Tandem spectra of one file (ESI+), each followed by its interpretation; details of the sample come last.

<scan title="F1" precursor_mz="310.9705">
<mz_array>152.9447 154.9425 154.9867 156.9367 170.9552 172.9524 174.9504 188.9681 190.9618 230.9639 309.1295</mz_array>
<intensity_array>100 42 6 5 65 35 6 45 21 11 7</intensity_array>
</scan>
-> Likely inorganic or metal-containing ion. Estimated probability 0.80. Observed at 29 s.

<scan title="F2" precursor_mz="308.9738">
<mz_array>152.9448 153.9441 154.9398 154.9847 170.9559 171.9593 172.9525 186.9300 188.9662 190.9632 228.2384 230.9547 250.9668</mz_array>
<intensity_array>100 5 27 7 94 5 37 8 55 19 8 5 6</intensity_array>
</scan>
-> Likely inorganic or metal-containing ion. Estimated probability 0.80. Observed at 40 s.

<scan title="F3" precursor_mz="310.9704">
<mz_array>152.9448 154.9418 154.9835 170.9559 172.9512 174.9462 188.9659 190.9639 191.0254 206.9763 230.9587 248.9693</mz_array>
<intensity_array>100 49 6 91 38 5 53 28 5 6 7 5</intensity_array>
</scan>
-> Likely inorganic or metal-containing ion. Estimated probability 0.80. Observed at 50 s.

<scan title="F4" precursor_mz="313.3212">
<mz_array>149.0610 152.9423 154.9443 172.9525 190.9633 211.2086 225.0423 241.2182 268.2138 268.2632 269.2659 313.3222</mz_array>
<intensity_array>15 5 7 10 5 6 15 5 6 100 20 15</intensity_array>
<assignment>"" "" "" "" "" "" "" "" "" "C17H34NO+ (C2H7N lost)" "" "C19H41N2O+ precursor"</assignment>
</scan>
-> Ion formula probably C19H41N2O+. This scan alone may not settle the call. Estimated probability 0.72. Observed at 124 s.
Possible structures for C19H40N2O [M+H]+ (probability): N-[3-(dimethylamino)propyl]tetradecanamide, CCCCCCCCCCCCCC(=O)NCCCN(C)C: 14%; N-[2-(dimethylamino)ethyl]-N-methyltetradecanamide, CCCCCCCCCCCCCC(=O)N(C)CCN(C)C: 6%; not listed: 80%

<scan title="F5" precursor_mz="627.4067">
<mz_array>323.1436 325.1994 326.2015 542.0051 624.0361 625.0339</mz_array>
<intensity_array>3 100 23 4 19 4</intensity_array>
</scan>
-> Ion formula probably C32H60NaO10+. Observed at 139 s.

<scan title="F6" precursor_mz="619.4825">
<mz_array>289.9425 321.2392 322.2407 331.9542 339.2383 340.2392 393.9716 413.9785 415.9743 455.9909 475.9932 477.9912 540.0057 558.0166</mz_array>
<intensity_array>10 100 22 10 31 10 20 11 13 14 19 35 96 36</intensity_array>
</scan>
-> Ion formula C33H68N2O6P+; adduct and structure open. This scan alone may not settle the call. Much of the strong signal is not assigned to this ion. Observed at 169 s.

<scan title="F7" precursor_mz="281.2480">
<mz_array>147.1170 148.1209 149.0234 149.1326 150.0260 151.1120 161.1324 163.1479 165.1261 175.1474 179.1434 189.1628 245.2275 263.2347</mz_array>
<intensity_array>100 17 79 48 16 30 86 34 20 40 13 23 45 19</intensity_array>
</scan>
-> Neutral losses: 2 H2O to 245.2275. Small ions: 163.1479 C12H19+, 151.1120 C10H15O+, 149.1326 C11H17+. Observed at 173 s.

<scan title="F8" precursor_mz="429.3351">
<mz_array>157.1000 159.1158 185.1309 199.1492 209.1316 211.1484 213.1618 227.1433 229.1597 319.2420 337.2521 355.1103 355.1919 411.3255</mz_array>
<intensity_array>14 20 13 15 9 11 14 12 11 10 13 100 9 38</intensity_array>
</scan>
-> Ion formula probably C28H45O3+. This scan alone may not settle the call. Observed at 186 s.

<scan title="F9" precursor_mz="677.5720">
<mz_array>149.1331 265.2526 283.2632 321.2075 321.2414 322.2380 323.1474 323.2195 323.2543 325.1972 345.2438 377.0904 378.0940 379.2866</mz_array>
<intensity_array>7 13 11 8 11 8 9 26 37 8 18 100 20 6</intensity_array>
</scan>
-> Ion formula C42H77O6+; adduct and structure open. This scan alone may not settle the call. Much of the strong signal is not assigned to this ion. Observed at 189 s.

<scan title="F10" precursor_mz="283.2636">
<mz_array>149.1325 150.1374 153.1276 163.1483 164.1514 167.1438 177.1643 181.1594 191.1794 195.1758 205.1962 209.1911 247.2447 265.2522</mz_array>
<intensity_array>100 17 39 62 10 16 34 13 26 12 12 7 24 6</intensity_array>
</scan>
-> Ion formula probably C18H35O2+. This ion alone may not settle the call. Observed at 196 s.

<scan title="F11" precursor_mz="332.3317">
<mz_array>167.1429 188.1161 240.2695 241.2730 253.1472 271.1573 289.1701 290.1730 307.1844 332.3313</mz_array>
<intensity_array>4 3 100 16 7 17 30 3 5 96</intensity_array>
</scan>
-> Ion formula C23H42N+; adduct and structure open. Observed at 203 s.

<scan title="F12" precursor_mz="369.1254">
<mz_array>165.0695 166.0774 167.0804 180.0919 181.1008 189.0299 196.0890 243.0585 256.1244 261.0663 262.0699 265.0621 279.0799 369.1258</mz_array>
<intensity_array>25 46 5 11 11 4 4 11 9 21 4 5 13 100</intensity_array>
<assignment>"C13H9+" "C13H10+•" "" "" "C14H13+ (C7H9O4P lost)" "" "" "" "C20H16+•" "" "" "C13H14O4P+ (C8H8 lost)" "C21H11O+ (H11O3P lost)" "C21H22O4P+ precursor"</assignment>
</scan>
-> C21H22O4P+; most likely C21H21O4P as [M+H]+. No structure assigned. Likely class: Organic phosphoric acids and derivatives. Estimated probability 0.97. Observed at 208 s.
Possible structures for C21H21O4P [M+H]+ (probability): Tri-o-tolyl phosphate, Cc1ccccc1OP(=O)(Oc1ccccc1C)Oc1ccccc1C: 21%; Tris(4-methylphenyl) phosphate, Cc1ccc(OP(=O)(Oc2ccc(C)cc2)Oc2ccc(C)cc2)cc1: 15%; Tri-m-Tolyl Phosphate, Cc1cccc(OP(=O)(Oc2cccc(C)c2)Oc2cccc(C)c2)c1: 11%; Cc1ccc(OP(=O)(Oc2cccc(C)c2)Oc2cccc(C)c2)cc1: 3%; not listed: 50%

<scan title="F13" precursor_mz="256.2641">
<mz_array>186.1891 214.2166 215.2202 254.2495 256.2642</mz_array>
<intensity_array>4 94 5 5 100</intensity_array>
<assignment>"" "C13H28NO+ (C3H6 lost)" "" "" "C16H34NO+ precursor"</assignment>
</scan>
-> Ion formula probably C16H34NO+. Estimated probability 0.84. Observed at 220 s.
Possible structures for C16H33NO [M+H]+ (probability): N-propan-2-yltridecanamide, CCCCCCCCCCCCC(=O)NC(C)C: 22%; 11-methyl-N-propan-2-yldodecanamide, CC(C)CCCCCCCCCC(=O)NC(C)C: 7%; 10-methyl-N-propan-2-yldodecanamide, CCC(C)CCCCCCCCC(=O)NC(C)C: 6%; not listed: 65%

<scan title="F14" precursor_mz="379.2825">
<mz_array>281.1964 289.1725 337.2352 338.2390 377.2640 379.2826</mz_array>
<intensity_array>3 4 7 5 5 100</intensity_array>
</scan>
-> Ion formula probably C21H40NaO4+. Observed at 222 s.

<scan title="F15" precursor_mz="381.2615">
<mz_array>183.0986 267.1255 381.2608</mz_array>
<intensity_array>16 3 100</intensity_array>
<assignment>"C8H16NaO3+ (C12H22O2 lost)" "" "C20H38NaO5+ precursor"</assignment>
</scan>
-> Ion formula probably C20H38NaO5+. This scan alone may not settle the call. Estimated probability 0.87. Observed at 243 s.

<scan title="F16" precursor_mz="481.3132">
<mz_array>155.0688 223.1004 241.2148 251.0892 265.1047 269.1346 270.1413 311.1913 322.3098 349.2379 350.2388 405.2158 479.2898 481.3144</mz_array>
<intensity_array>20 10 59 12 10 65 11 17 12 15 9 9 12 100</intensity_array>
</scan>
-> Ion formula probably C25H46NaO7+. This scan alone may not settle the call. Observed at 251 s.

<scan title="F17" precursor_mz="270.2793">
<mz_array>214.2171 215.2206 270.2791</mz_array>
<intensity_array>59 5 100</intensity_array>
<assignment>"C13H28NO+ (C4H8 lost)" "" "C17H36NO+ precursor"</assignment>
</scan>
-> Ion formula C17H36NO+; adduct and structure open. This scan alone may not settle the call. Estimated probability 0.95. Observed at 253 s.
Possible structures for C17H35NO [M+H]+ (probability): N-(propan-2-yl)tetradecanamide, CCCCCCCCCCCCCC(=O)NC(C)C: 18%; Capsi-amide, CC(=O)NCCCCCCCCCCCCC(C)C: 8%; 12-methyl-N-propan-2-yltridecanamide, CC(C)CCCCCCCCCCC(=O)NC(C)C: 5%; not listed: 69%

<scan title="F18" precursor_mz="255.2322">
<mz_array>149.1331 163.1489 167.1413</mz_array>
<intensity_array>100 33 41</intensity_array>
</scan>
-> C16H31O2+; most likely C16H30O2 as [M+H]+. No structure assigned. Much of the strong signal is not assigned to this ion. Observed at 255 s.

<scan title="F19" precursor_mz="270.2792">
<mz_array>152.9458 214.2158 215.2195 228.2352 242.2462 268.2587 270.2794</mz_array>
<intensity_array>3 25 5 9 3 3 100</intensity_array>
<assignment>"" "C13H28NO+ (C4H8 lost)" "" "" "" "" "C17H36NO+ precursor"</assignment>
</scan>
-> C17H36NO+; most likely C17H35NO as [M+H]+. No structure assigned. Estimated probability 0.81. Observed at 258 s.

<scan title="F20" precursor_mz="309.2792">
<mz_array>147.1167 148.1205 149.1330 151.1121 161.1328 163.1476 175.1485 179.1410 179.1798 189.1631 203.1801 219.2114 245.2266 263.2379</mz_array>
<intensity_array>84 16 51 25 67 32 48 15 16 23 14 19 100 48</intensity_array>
<assignment>"C11H15+ (C9H22O2 lost)" "" "C11H17+ (C9H20O2 lost)" "C10H15O+ (C10H22O lost)" "C12H17+ (C8H20O2 lost)" "C12H19+ (C8H18O2 lost)" "" "" "C13H23+ (C7H14O2 lost)" "" "" "C16H27+ (C4H10O2 lost)" "C18H29+ (C2H8O2 lost)" ""</assignment>
</scan>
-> Tentatively the lipid FA 18:2 ethyl ester (C20H36O2, [M+H]+). Estimated probability 0.60. Observed at 261 s.

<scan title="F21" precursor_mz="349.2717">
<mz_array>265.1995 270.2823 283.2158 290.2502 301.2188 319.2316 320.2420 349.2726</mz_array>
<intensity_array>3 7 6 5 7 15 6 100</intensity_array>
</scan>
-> Ion formula C20H38NaO3+; adduct and structure open. This ion alone may not settle the call. Observed at 261 s.

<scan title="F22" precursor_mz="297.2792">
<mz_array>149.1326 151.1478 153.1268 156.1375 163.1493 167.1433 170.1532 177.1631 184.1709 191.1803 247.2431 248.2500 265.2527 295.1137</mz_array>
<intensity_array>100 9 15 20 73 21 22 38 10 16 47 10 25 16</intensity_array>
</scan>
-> Ion formula C19H37O2+; adduct and structure open. This scan alone may not settle the call. Observed at 261 s.

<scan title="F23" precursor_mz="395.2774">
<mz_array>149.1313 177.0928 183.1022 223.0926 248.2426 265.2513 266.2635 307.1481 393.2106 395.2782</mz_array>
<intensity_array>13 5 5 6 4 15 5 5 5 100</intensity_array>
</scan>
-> Ion formula probably C21H40NaO5+. This ion alone may not settle the call. Observed at 265 s.

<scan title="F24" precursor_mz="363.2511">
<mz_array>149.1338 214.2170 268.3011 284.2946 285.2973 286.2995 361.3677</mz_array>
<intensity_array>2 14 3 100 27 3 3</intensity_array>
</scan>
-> Ion formula C20H36NaO4+; adduct and structure open. This ion alone may not settle the call. Much of the strong signal is not assigned to this ion. Observed at 265 s.

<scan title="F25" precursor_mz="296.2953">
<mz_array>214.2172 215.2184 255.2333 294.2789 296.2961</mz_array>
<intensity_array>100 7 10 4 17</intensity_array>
<assignment>"C13H28NO+ (C6H10 lost)" "" "" "" "C19H38NO+ precursor"</assignment>
</scan>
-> C19H38NO+; most likely C19H37NO as [M+H]+. No structure assigned. Estimated probability 0.90. Observed at 270 s.

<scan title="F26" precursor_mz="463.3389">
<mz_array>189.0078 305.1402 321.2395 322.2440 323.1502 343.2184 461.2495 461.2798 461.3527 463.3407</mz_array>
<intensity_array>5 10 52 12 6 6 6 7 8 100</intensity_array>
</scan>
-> Ion formula probably C26H48NaO5+. This scan alone may not settle the call. Observed at 271 s.

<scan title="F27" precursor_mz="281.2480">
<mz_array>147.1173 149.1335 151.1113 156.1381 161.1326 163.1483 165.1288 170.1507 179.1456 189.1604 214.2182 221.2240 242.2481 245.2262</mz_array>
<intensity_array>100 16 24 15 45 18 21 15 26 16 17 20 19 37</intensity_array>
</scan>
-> Neutral losses: 2 H2O to 245.2262. Small ions: 163.1483 C12H19+, 151.1113 C10H15O+. Observed at 273 s.

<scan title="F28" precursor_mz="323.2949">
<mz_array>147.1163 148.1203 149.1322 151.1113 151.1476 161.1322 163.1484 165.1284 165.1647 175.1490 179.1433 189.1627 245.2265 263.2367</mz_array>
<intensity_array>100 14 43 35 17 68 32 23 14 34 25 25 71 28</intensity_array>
<assignment>"C11H15+ (C10H24O2 lost)" "" "C11H17+ (C10H22O2 lost)" "C10H15O+ (C11H24O lost)" "C11H19+ (C10H20O2 lost)" "C12H17+ (C9H22O2 lost)" "C12H19+ (C9H20O2 lost)" "" "" "C13H19+ (C8H20O2 lost)" "C12H19O+ (C9H20O lost)" "" "C18H29+ (C3H10O2 lost)" "C18H31O+ (C3H8O lost)"</assignment>
</scan>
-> Tentatively the lipid FA 18:2 ester of isopropanol (C21H38O2, [M+H]+). Estimated probability 0.63. Observed at 275 s.

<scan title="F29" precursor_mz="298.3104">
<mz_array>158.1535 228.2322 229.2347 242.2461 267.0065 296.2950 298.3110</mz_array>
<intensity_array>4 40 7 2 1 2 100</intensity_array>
<assignment>"C9H20NO+ (C10H20 lost)" "C14H30NO+ (C5H10 lost)" "" "" "" "" "C19H40NO+ precursor"</assignment>
</scan>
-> C19H40NO+; most likely C19H39NO as [M+H]+. No structure assigned. Likely class: Fatty Acyls. Estimated probability 0.98. Observed at 290 s.
Possible structures for C19H39NO [M+H]+ (probability): amylamine-C14:0, CCCCCCCCCCCCCC(=O)NCCCCC: 18%; CCCCCCCCCCCCCC(=O)NCC(C)CC (in silico): 10%; 3-methylbutan-1-amine tetradecanoyl chloride, CCCCCCCCCCCCCC(=O)NCCC(C)C: 4%; not listed: 68%

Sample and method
Mass spectrometer: maXis
Study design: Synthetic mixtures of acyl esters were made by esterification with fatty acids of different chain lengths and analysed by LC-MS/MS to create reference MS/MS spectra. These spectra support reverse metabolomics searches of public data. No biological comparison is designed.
Run type: standard
Material: synthetic acyl ester mixture with fatty acid C13:0
Method: LC-MS/MS, maXis Q-ToF, positive mode
Dataset: Synthetic mixtures of acyl esters
MassIVE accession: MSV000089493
